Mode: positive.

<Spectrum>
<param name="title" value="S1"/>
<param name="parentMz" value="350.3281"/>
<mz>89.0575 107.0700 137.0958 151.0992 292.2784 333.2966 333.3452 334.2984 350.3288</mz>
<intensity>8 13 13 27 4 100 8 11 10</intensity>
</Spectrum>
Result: Tentative composition C19H44NO4+. This scan alone may not settle the call. Eluted at 418 s.

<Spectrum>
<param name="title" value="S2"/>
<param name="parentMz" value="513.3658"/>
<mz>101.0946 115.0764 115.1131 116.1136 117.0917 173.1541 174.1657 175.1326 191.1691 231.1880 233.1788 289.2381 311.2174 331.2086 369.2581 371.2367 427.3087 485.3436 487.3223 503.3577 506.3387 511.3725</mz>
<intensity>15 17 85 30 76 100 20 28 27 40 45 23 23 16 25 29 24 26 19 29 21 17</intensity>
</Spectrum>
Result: Low-mass fragments fit 117.0917 C6H13O2+, 115.0764 C6H11O2+. Eluted at 480 s.

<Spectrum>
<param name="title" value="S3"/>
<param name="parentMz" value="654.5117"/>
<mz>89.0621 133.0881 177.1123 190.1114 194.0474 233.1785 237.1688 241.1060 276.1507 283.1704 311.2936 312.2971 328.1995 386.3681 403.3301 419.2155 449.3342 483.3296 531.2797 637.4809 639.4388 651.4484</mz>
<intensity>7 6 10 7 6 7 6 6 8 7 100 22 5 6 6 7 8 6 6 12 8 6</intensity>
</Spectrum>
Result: Fragment formulas: 311.2936 C20H39O2+, 283.1704 C19H23O2+, 241.1060 C12H17O5+, 237.1688 C11H25O5+. Ion C34H72NO10+, likely [M+NH4]+ of C34H68O10; structure open. Estimated probability 0.75. Eluted at 480 s.
Structure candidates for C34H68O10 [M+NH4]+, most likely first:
- CCCCCCCCCCCCCCCCCC(=O)OCCOCCOCCOCCOCCOCCOCCOCCO, p=0.44
- other, p=0.56

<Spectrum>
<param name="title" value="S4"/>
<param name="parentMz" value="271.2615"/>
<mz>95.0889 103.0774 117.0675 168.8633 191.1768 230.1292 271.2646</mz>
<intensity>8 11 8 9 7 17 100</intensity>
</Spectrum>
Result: Tentative composition C17H35O2+. This scan alone may not settle the call. Eluted at 469 s.

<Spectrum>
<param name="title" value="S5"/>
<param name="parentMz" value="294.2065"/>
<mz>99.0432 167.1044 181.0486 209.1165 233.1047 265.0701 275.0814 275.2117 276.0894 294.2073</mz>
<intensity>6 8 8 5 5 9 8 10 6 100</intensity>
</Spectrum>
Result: Fragments: 209.1165 C12H17O3+, 99.0432 C5H7O2+. Tentative composition C17H28NO3+. Eluted at 236 s.

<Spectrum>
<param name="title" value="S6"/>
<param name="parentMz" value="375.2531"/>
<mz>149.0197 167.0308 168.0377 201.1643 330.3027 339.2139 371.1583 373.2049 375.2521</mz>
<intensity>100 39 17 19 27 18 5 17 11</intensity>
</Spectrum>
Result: Tentative composition C23H35O4+. Much of the strong signal is not assigned to this ion. Eluted at 475 s.

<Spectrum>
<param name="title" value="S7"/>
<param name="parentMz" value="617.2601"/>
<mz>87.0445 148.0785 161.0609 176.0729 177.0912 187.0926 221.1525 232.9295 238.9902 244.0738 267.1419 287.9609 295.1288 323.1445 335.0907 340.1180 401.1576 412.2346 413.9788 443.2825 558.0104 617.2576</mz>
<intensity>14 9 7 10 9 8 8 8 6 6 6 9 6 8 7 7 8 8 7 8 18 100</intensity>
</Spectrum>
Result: Tentative composition C30H42NaO12+. This scan alone may not settle the call. Eluted at 225 s.

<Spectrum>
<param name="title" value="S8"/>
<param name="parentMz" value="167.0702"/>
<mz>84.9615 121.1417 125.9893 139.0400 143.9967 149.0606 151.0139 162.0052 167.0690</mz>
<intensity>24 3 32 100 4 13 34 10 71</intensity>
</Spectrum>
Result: Ion C9H11O3+, likely [M+H]+ of C9H10O3; structure open. Estimated probability 0.90. Eluted at 226 s.
Structure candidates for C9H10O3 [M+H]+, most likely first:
- 4-ethoxybenzoic acid, CCOc1ccc(C(=O)O)cc1, p=0.20
- 3,4-dihydro-2H-chromene-5,6-diol, Oc1ccc2c(c1O)CCCO2, p=0.09
- 3-ethoxy-2-hydroxycyclohepta-2,4,6-trien-1-one, CCOc1ccccc(=O)c1O, p=0.03
- other, p=0.68

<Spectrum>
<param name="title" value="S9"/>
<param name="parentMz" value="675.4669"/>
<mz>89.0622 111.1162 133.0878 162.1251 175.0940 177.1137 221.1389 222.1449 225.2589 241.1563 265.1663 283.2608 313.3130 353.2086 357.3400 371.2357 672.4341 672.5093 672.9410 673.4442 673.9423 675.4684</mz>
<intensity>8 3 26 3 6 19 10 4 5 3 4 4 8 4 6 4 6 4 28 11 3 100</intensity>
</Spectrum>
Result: Fragment formulas: 371.2357 C27H31O+, 353.2086 C23H29O3+, 283.2608 C18H35O2+, 265.1663 C12H25O6+, 225.2589 C16H33+, 221.1389 C10H21O5+. Tentative composition C36H67O11+. Eluted at 447 s.

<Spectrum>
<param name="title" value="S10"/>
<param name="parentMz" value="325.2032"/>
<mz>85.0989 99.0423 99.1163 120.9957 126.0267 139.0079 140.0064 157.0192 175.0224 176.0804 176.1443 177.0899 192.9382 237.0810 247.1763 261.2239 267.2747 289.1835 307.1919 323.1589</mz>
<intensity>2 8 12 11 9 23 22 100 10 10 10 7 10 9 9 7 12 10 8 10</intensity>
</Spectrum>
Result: Mass differences fit 2 H2O to 289.1835. Low-mass fragments fit 99.1163 C7H15+. Eluted at 322 s.

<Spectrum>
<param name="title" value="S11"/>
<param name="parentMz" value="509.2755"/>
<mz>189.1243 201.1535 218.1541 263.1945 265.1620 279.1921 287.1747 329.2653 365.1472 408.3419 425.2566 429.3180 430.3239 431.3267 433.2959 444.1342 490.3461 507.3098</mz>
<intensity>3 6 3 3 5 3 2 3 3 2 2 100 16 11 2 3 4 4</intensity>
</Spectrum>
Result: [M+Na]+ of C22H46O9S; a weak lead is C12-alkyl-5-ethoxy-sulfate, CCCCCCCCCCCCOCCOCCOCCOCCOCCOS(=O)(=O)O or something close to it. Class: Organic sulfuric acids and derivatives. This scan alone may not settle the call. Estimated probability 0.59. Eluted at 367 s.
Structure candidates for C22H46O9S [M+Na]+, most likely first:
- C12-alkyl-5-ethoxy-sulfate, CCCCCCCCCCCCOCCOCCOCCOCCOCCOS(=O)(=O)O, p=0.59
- other, p=0.41

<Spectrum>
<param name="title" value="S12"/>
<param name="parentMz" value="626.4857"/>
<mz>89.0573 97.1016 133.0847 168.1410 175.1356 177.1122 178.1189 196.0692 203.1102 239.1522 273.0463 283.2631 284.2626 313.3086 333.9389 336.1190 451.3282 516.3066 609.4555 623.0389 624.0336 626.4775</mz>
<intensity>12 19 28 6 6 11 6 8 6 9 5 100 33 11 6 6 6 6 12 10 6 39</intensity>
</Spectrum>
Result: [M+NH4]+ of C32H64O10; a weak lead is CCCCCCCCCCCCCCCC(=O)OCCOCCOCCOCCOCCOCCOCCOCCO or something close to it. This scan alone may not settle the call. Estimated probability 0.62. Eluted at 448 s.
Structure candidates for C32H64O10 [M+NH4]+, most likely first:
- CCCCCCCCCCCCCCCC(=O)OCCOCCOCCOCCOCCOCCOCCOCCO, p=0.62
- other, p=0.38

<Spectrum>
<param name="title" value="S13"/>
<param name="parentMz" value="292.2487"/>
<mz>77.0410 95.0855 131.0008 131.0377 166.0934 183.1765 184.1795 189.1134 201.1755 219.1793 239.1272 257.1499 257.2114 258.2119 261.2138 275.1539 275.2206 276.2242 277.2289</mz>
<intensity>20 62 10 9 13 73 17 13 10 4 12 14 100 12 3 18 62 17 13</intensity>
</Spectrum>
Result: Assigned ions: 275.2206 C15H31O4+, 257.2114 C15H29O3+, 95.0855 C7H11+. Tentatively the lipid MG 12:0 (C15H30O4, [M+NH4]+). Eluted at 349 s.

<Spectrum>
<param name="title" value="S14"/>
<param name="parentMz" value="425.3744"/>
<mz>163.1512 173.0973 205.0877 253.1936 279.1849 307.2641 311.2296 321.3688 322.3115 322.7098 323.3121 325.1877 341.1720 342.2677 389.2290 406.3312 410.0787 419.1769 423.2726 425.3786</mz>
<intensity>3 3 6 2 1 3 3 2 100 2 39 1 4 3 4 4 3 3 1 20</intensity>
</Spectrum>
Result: [M+H]+ of C25H48N2O3; a weak lead is CCCCCCCCC=CCCCCCCCC(=O)NCCC[N+](C)(C)CC(=O)[O-] or something close to it. This scan alone may not settle the call. Estimated probability 0.52. Eluted at 361 s.
Structure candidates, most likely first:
- CCCCCCCCC=CCCCCCCCC(=O)NCCC[N+](C)(C)CC(=O)[O-] as [M+H]+, p=0.52
- CCCCCCCCC=CCCCCCCCC(=O)NCCC[N+](C)(C)CC(=O)O as [M]+, p=0.07
- other, p=0.41

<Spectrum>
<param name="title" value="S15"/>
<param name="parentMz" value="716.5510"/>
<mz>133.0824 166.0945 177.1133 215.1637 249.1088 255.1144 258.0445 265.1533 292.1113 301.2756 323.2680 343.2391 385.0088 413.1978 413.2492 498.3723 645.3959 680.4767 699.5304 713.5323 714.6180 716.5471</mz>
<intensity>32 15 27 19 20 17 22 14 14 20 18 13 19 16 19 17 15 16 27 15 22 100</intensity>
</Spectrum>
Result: Tentative composition C36H78NO12+. This scan alone may not settle the call. Eluted at 430 s.

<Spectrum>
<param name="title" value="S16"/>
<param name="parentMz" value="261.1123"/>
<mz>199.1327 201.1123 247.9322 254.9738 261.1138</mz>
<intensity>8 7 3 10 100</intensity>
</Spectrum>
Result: Tentative composition C15H17O4+. This scan alone may not settle the call. Eluted at 247 s.

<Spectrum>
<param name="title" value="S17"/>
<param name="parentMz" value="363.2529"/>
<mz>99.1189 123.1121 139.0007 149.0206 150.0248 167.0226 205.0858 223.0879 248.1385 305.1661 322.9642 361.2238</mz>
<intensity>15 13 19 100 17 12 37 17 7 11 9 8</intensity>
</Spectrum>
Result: Tentative composition C22H35O4+. Much of the strong signal is not assigned to this ion. Eluted at 472 s.

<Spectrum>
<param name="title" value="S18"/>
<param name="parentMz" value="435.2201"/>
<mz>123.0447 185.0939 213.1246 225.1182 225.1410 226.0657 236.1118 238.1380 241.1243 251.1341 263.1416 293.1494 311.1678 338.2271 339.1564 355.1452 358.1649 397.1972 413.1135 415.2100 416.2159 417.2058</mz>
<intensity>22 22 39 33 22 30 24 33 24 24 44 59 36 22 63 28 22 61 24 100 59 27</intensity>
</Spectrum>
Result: Main product ions: 417.2058 C24H30FO5+, 415.2100 C24H31O6+, 339.1564 C21H23O4+, 241.1243 C13H18FO3+. [M+H]+ of C24H31FO6; a weak lead is Triamcinolone acetonide, CC1(C)OC2CC3C4CCC5=CC(=O)C=CC5(C)C4(F)C(O)CC3(C)C2(C(=O)CO)O1 or something close to it. Eluted at 258 s.

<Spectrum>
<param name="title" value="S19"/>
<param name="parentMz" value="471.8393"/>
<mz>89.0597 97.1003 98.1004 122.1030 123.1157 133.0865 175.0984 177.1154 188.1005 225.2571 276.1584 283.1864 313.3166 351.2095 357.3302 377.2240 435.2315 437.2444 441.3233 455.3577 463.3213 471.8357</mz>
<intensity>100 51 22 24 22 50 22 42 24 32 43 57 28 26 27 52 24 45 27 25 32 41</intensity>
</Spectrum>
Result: Low-mass fragments fit 133.0865 C6H13O3+, 97.1003 C7H13+, 89.0597 C4H9O2+. Eluted at 459 s.

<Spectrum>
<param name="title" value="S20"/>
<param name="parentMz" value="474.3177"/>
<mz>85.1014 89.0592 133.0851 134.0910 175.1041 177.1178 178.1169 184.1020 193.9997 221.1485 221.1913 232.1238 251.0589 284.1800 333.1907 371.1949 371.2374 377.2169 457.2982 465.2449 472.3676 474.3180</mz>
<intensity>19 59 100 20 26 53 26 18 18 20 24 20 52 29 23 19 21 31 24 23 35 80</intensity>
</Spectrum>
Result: Low-mass fragments fit 89.0592 C4H9O2+, 85.1014 C6H13+. Eluted at 459 s.

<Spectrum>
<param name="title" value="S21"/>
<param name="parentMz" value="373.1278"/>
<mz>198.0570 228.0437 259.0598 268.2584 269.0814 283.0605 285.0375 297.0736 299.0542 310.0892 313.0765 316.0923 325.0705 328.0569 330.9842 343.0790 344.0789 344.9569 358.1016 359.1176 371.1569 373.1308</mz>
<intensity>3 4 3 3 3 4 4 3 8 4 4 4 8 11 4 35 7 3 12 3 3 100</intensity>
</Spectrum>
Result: Fragments: 343.0790 C18H15O7+, 299.0542 C16H11O6+. Ion C20H21O7+, likely [M+H]+ of C20H20O7; structure open. Estimated probability 0.87. Eluted at 305 s.

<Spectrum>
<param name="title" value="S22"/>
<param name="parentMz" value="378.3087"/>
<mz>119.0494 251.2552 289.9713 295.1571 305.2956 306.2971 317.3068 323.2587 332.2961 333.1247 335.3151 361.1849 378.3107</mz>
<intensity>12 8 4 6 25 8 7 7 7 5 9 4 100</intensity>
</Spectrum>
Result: Tentative composition C22H40N3O2+. This scan alone may not settle the call. Eluted at 301 s.

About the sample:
Sample origin: Homo sapiens
MS platform: maXis
Study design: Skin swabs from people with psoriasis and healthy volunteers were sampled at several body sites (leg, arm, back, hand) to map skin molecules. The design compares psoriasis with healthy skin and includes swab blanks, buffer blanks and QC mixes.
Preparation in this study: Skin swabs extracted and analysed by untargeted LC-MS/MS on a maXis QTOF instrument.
Material: skin swab
Clinical group: healthy
Project: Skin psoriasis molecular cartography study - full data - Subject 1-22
